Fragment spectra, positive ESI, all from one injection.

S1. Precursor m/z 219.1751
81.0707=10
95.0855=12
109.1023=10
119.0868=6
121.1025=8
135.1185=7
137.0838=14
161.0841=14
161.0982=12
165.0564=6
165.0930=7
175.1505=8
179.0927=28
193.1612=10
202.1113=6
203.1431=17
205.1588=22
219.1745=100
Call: The ion is C15H23O+. Retention time: 0.2 min.

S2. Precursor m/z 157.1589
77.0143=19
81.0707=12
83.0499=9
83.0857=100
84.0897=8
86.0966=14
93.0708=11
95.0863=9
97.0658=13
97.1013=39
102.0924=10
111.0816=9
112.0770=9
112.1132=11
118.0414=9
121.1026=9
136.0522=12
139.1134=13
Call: By mass alone: 97.1013 C7H13+, 86.0966 C5H12N+, 83.0857 C6H11+. Retention time: 0.2 min.

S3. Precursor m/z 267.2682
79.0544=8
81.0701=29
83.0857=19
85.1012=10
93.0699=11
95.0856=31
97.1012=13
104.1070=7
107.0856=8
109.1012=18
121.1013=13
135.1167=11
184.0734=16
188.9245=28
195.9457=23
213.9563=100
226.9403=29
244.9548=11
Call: Best ion formula, uncertain: C18H35O+. Some main peaks are unassigned, so the spectrum may be mixed. Retention time: 0.5 min.

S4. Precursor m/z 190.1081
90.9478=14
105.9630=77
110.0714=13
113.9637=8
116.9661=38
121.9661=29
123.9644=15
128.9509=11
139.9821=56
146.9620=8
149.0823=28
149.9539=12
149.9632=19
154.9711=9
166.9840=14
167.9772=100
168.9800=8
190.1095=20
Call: The ion is C8H16NO4+. A better scan would help confirm this. Some main peaks are unassigned, so the spectrum may be mixed. Retention time: 0.5 min.

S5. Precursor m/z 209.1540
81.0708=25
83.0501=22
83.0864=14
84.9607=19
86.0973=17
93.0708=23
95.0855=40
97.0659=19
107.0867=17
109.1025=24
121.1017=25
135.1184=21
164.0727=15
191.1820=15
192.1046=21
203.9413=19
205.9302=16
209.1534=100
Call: By mass alone: 121.1017 C9H13+, 95.0855 C7H11+, 93.0708 C7H9+, 86.0973 C5H12N+, 83.0864 C6H11+, 83.0501 C5H7O+, 81.0708 C6H9+. Often a marker: 86.0973 (leucine or isoleucine immonium); isomers are possible. Retention time: 0.8 min.

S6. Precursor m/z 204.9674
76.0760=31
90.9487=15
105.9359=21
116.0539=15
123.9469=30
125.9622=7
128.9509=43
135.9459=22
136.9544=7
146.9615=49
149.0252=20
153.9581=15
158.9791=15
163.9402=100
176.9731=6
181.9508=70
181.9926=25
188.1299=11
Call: Reads as inorganic or metal-containing ion. Confidence 0.80. Retention time: 1.0 min.

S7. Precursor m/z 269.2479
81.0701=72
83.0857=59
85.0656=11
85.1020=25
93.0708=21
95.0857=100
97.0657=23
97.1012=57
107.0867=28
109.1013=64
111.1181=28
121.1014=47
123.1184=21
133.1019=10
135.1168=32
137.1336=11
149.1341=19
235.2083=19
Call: Likely formula C17H32O2 ([M+H]+, ion C17H33O2+). Confidence 0.79. Retention time: 1.0 min.
Assigned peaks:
m/z 135.1168 C10H15+
m/z 133.1019 C10H13+
m/z 121.1014 C9H13+
m/z 109.1013 C8H13+
m/z 97.1012 C7H13+
m/z 97.0657 C6H9O+
m/z 95.0857 C7H11+
m/z 93.0708 C7H9+
m/z 85.1020 C6H13+
m/z 85.0656 C5H9O+
m/z 83.0857 C6H11+
m/z 81.0701 C6H9+

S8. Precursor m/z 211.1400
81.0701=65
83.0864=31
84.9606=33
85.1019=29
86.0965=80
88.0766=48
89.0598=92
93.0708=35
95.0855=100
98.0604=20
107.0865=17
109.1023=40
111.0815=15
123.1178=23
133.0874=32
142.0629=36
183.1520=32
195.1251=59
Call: By mass alone: 89.0598 C4H9O2+, 86.0965 C5H12N+. Often a marker: 89.0598 (polyethylene glycol unit), 86.0965 (leucine or isoleucine immonium); isomers are possible. Retention time: 1.3 min.

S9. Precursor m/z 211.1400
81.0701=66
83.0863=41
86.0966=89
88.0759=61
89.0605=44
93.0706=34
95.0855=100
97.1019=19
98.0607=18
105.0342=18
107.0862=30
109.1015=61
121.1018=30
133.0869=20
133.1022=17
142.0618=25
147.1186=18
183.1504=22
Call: By mass alone: 88.0759 C4H10NO+, 86.0966 C5H12N+. Often a marker: 86.0966 (leucine or isoleucine immonium); isomers are possible. Retention time: 1.8 min.

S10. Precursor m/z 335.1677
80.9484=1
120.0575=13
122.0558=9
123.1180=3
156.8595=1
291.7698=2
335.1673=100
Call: Best ion formula, uncertain: C13H28NaO8+. This ion alone may not settle the call. Retention time: 2.3 min.

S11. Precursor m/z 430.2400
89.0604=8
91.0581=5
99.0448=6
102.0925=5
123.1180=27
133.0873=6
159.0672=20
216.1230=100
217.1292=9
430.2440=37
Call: [M+H]+ of C21H35NO8, probably COC(=O)CCC(=O)OCCN1C(C)(C)CC(OC(=O)CCC(=O)OC)CC1(C)C. Confidence 0.76. Retention time: 2.4 min.
Chance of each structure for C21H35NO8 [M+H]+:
COC(=O)CCC(=O)OCCN1C(C)(C)CC(OC(=O)CCC(=O)OC)CC1(C)C, p=76%
something else, p=24%
Assigned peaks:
m/z 430.2440 C21H36NO8+ (precursor)
m/z 216.1230 C10H18NO4+
m/z 159.0672 C10H9NO+•
m/z 99.0448 C5H7O2+
m/z 89.0604 C4H9O2+ from *CCC(=O)OC

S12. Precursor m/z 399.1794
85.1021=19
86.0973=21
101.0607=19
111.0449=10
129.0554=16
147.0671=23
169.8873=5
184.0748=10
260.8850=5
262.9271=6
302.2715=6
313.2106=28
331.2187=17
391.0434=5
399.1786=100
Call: By mass alone: 129.0554 C6H9O3+, 111.0449 C6H7O2+, 101.0607 C5H9O2+, 86.0973 C5H12N+, 85.1021 C6H13+. Retention time: 3.8 min.

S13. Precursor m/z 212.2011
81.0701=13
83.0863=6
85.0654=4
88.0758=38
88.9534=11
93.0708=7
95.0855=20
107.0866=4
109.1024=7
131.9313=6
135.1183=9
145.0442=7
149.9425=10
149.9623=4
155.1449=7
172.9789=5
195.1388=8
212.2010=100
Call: Likely formula C13H25NO ([M+H]+, ion C13H26NO+). Confidence 0.70. Retention time: 4.1 min.
Assigned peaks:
m/z 212.2010 C13H26NO+ (precursor)
m/z 95.0855 C7H11+
m/z 93.0708 C7H9+
m/z 88.0758 C4H10NO+
m/z 85.0654 C5H9O+
m/z 83.0863 C6H11+
m/z 81.0701 C6H9+

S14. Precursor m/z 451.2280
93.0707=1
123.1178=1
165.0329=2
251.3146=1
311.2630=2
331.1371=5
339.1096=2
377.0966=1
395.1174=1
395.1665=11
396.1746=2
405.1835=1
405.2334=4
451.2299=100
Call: Losses from the precursor: C4H8 to 395.1665. By mass alone: 123.1178 C9H15+, 93.0707 C7H9+. Retention time: 4.5 min.

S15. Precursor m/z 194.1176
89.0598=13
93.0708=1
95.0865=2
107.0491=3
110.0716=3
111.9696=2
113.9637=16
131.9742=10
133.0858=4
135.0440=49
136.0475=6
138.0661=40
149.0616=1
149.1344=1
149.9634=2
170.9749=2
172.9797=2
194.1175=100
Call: The ion is C11H16NO2+. Retention time: 4.5 min.

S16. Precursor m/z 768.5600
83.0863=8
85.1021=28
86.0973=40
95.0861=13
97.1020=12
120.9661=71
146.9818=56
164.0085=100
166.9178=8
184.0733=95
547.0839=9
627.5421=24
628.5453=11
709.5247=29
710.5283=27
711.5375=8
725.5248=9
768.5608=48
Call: Losses from the precursor: C2H8NO4P to 627.5421. By mass alone: 97.1020 C7H13+, 95.0861 C7H11+, 86.0973 C5H12N+, 85.1021 C6H13+, 83.0863 C6H11+. Retention time: 4.6 min.

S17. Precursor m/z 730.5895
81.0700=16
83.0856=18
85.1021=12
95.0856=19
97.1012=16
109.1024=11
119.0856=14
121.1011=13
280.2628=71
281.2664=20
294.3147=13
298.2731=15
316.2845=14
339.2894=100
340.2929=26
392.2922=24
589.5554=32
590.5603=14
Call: By mass alone: 121.1011 C9H13+, 119.0856 C9H11+, 97.1012 C7H13+, 95.0856 C7H11+, 85.1021 C6H13+, 83.0856 C6H11+, 81.0700 C6H9+. Retention time: 5.0 min.

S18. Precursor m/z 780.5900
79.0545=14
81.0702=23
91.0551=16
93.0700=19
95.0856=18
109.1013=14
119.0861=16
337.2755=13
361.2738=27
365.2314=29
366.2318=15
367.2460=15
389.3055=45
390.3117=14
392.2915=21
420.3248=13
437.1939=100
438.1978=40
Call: The ion is C45H83NO7P+. Confidence 0.98. Retention time: 5.4 min.
Assigned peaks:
m/z 392.2915 C20H43NO4P+
m/z 389.3055 C25H41O3+
m/z 366.2318 C21H35O3P+•
m/z 361.2738 C23H37O3+
m/z 337.2755 C21H37O3+
m/z 119.0861 C9H11+
m/z 109.1013 C8H13+
m/z 95.0856 C7H11+
m/z 93.0700 C7H9+
m/z 91.0551 C7H7+
m/z 81.0702 C6H9+
m/z 79.0545 C6H7+

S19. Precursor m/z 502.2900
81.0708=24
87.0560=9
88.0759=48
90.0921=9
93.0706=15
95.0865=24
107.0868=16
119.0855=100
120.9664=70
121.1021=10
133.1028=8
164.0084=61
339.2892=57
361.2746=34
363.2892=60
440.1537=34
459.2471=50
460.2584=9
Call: Probably LPE 18:1, C23H46NO7P, as [M+Na]+. Confidence 0.74. Retention time: 5.4 min.
Assigned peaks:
m/z 459.2471 C21H41NaO7P+ (C2H5N lost)
m/z 164.0084 C2H8NNaO4P+
m/z 121.1021 C9H13+
m/z 119.0855 C9H11+
m/z 95.0865 C7H11+
m/z 93.0706 C7H9+
m/z 90.0921 C4H12NO+
m/z 88.0759 C4H10NO+
m/z 81.0708 C6H9+

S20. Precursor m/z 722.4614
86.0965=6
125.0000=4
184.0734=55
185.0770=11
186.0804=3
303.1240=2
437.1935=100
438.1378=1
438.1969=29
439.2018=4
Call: Probably PC 28:2;O3, C36H68NO11P, as [M+H]+. Confidence 0.76. Retention time: 5.5 min.
Assigned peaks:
m/z 437.1935 C19H34O9P+
m/z 184.0734 C5H15NO4P+
m/z 86.0965 C5H12N+

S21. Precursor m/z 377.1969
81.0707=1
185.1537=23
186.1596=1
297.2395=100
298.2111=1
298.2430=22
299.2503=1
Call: Best ion formula, uncertain: C16H34NaO6S+. Likely class: Organic sulfuric acids and derivatives. Confidence 0.81. Retention time: 5.6 min.
Chance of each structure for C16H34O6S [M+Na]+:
2-(2-dodecoxyethoxy)ethyl hydrogen sulfate, CCCCCCCCCCCCOCCOCCOS(=O)(=O)O, p=41%
something else, p=59%
Assigned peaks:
m/z 297.2395 C16H34NaO3+ (SO3 lost)
m/z 185.1537 C11H21O2+

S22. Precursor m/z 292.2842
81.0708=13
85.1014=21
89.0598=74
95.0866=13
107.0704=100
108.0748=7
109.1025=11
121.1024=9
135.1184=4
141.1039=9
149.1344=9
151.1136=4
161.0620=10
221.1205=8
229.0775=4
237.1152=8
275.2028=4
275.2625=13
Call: By mass alone: 107.0704 C4H11O3+, 89.0598 C4H9O2+, 85.1014 C6H13+, 81.0708 C6H9+. Often a marker: 89.0598 (polyethylene glycol unit); isomers are possible. Retention time: 5.7 min.

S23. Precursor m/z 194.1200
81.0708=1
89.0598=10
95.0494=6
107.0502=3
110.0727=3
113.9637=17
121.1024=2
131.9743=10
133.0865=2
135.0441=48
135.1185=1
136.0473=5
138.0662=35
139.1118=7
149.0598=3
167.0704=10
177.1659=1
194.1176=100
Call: The ion is C11H16NO2+. Retention time: 5.7 min.

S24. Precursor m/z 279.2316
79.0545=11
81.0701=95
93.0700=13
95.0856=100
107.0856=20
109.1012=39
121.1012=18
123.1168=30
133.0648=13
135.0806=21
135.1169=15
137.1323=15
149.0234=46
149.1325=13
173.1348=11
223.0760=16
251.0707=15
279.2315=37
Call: Probably FA 18:3, C18H30O2, as [M+H]+. Confidence 0.80. Retention time: 5.9 min.
Assigned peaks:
m/z 279.2315 C18H31O2+ (precursor)
m/z 149.1325 C11H17+
m/z 137.1323 C10H17+
m/z 135.1169 C10H15+
m/z 135.0806 C9H11O+
m/z 133.0648 C9H9O+
m/z 123.1168 C9H15+
m/z 121.1012 C9H13+
m/z 109.1012 C8H13+
m/z 107.0856 C8H11+
m/z 95.0856 C7H11+
m/z 93.0700 C7H9+
m/z 81.0701 C6H9+
m/z 79.0545 C6H7+

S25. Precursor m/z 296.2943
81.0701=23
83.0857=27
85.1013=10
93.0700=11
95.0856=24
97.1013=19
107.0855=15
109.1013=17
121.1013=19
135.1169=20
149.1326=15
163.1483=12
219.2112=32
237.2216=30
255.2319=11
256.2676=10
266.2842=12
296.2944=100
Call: Best ion formula, uncertain: C19H38NO+. A better scan would help confirm this. Confidence 0.74. Retention time: 6.0 min.
Assigned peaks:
m/z 296.2944 C19H38NO+ (precursor)
m/z 266.2842 C18H36N+ (CH2O lost)
m/z 237.2216 C16H29O+ (C3H9N lost)
m/z 219.2112 C16H27+ (C3H11NO lost)
m/z 149.1326 C11H17+
m/z 135.1169 C10H15+
m/z 121.1013 C9H13+
m/z 109.1013 C8H13+
m/z 107.0855 C8H11+
m/z 97.1013 C7H13+
m/z 95.0856 C7H11+
m/z 93.0700 C7H9+
m/z 85.1013 C6H13+
m/z 83.0857 C6H11+
m/z 81.0701 C6H9+

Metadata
Listed for the study as a whole: Homo sapiens, Propionibacterium acnes
MS platform: Q Exactive
Preparation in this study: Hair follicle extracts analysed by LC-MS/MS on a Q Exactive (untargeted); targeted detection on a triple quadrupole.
Study: hair follicles propimycin detection
Tags: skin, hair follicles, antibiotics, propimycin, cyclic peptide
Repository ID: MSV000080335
